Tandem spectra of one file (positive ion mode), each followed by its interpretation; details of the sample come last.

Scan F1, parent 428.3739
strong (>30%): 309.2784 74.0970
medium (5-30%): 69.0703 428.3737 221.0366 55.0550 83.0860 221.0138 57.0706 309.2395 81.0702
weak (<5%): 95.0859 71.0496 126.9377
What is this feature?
Ion formula C25H50NO4+; adduct and structure open. RT = 9.5 min

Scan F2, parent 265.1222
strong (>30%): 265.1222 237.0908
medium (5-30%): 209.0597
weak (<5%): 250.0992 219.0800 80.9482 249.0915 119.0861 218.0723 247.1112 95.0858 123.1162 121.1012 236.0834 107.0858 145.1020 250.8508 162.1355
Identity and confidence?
Mass differences fit C2H4 to 237.0908, C4H8 to 209.0597. C18H17O2+; most likely C18H16O2 as [M+H]+. No structure assigned. (p = 0.83). RT = 9.5 min.
Ranked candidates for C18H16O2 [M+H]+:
  1,2-diethylanthracene-9,10-dione, CCc1ccc2c(c1CC)C(=O)c1ccccc1C2=O (0.12)
  1,3-diethylanthracene-9,10-dione, CCc1cc(CC)c2c(c1)C(=O)c1ccccc1C2=O (0.04)
  2,3-diethylanthracene-9,10-dione, CCc1cc2c(cc1CC)C(=O)c1ccccc1C2=O (0.04)
  other (0.80)

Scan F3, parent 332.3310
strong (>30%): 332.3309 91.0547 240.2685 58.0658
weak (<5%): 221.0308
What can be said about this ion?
Likely Benzyl-dimethyl-tetradecylammonium, CCCCCCCCCCCCCC[N+](C)(C)Cc1ccccc1 or a close isomer (C23H42N, [M]+). Likely class: Benzene and substituted derivatives. (p = 0.81). RT = 9.6 min.
Ranked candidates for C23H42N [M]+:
  Benzyl-dimethyl-tetradecylammonium, CCCCCCCCCCCCCC[N+](C)(C)Cc1ccccc1 (0.81)
  other (0.19)

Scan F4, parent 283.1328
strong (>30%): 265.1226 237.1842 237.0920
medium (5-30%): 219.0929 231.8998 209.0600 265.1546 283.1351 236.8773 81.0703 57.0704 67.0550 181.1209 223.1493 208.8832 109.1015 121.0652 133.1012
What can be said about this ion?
Mass differences fit H2O to 265.1226, C2H6O to 237.0920. Peaks explained: 265.1226 C18H17O2+, 237.0920 C16H13O2+. C18H19O3+; most likely C18H18O3 as [M+H]+. No structure assigned. (p = 0.85). RT = 9.6 min

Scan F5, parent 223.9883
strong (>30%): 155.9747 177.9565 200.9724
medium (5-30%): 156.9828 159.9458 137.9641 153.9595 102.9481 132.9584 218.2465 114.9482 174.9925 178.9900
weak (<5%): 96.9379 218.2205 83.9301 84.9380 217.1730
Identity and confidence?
Reads as inorganic or metal-containing ion. (p = 0.80). RT = 9.6 min

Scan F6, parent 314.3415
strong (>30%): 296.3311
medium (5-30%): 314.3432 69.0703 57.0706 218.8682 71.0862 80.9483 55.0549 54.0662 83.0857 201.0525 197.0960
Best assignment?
Mass differences fit H2O to 296.3311. Peaks explained: 296.3311 C20H42N+, 69.0703 C5H9+. A weak lead: SPB 20:0;O, C20H43NO, [M+H]+. (p = 0.65). RT = 9.7 min

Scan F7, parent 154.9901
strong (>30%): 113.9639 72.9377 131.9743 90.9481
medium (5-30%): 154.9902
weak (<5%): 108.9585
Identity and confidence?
Reads as inorganic or metal-containing ion. (p = 0.80). RT = 9.7 min

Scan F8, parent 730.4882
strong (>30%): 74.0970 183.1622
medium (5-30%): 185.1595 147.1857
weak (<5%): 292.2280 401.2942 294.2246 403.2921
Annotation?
Fragments with one fitting formula: 74.0970 C4H12N+. Candidate ion formulas, none certain: C42H68NO9+ (56% of fragment height). RT = 9.7 min

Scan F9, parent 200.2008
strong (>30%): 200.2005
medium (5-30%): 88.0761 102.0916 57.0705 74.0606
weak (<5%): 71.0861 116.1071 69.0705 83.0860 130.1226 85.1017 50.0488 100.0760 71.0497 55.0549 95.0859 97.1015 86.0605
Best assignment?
Fragment formulas: 102.0916 C5H12NO+, 88.0761 C4H10NO+, 57.0705 C4H9+. Likely Dodecanamide, CCCCCCCCCCCC(N)=O or a close isomer (C12H25NO, [M+H]+). Likely class: Fatty Acyls. (p = 0.76). RT = 9.7 min.
Ranked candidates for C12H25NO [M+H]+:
  Dodecanamide, CCCCCCCCCCCC(N)=O (0.76)
  other (0.24)

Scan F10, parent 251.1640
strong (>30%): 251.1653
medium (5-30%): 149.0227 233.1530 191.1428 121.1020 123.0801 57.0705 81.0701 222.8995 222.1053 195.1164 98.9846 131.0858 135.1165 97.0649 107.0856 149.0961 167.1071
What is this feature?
Mass differences fit H2O to 233.1530, C2H4O2 to 191.1428. Fragments: 191.1428 C13H19O+, 131.0858 C10H11+, 123.0801 C8H11O+, 121.1020 C9H13+, 81.0701 C6H9+, 57.0705 C4H9+. Ion formula C15H23O3+; adduct and structure open. (p = 0.99). RT = 9.7 min

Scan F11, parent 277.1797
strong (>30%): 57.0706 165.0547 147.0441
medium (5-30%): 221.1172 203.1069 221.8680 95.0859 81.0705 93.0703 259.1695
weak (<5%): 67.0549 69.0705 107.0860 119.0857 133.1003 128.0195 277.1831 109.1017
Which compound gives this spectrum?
Mass differences fit C4H8 to 221.1172. [M+H]+ of C17H24O3, probably 3,5-Di-tert-butyl-4-hydroxycinnamic acid, (E)-, CC(C)(C)c1cc(C=CC(=O)O)cc(C(C)(C)C)c1O. (p = 0.70). RT = 9.7 min.
Ranked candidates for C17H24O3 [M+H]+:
  3,5-Di-tert-butyl-4-hydroxycinnamic acid, (E)-, CC(C)(C)c1cc(C=CC(=O)O)cc(C(C)(C)C)c1O (0.70)
  6,8-ditert-butyl-2-hydroxy-2,3-dihydrochromen-4-one, CC(C)(C)c1cc2c(c(C(C)(C)C)c1)OC(O)CC2=O (0.04)
  other (0.26)

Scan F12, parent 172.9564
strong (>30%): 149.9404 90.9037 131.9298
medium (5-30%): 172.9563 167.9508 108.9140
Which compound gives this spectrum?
Reads as inorganic or metal-containing ion. (p = 0.80). RT = 9.7 min

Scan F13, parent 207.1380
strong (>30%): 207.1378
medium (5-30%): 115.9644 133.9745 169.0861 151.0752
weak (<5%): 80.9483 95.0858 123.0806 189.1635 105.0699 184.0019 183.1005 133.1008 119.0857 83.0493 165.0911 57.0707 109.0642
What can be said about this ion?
Mass differences fit C4H8 to 151.0752. Ion formula C13H19O2+; adduct and structure open. RT = 9.8 min

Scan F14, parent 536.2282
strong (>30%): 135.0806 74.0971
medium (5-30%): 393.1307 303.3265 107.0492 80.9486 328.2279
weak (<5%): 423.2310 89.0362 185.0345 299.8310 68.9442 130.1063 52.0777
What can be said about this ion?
Fragments with one fitting formula: 135.0806 C9H11O+, 107.0492 C7H7O+, 74.0971 C4H12N+. RT = 9.8 min

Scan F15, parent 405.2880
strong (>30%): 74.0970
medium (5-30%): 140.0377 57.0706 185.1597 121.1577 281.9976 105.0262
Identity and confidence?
Ion formula probably C22H42KN2O2+. This ion alone may not settle the call. (p = 0.75). RT = 9.8 min

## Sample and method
Source given for the study: environmental samples
Mass spectrometer: Q Exactive
Setting: shipboard incubation experiment
Material: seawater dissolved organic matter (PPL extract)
Method: LC-MS/MS positive mode, Q Exactive
Study: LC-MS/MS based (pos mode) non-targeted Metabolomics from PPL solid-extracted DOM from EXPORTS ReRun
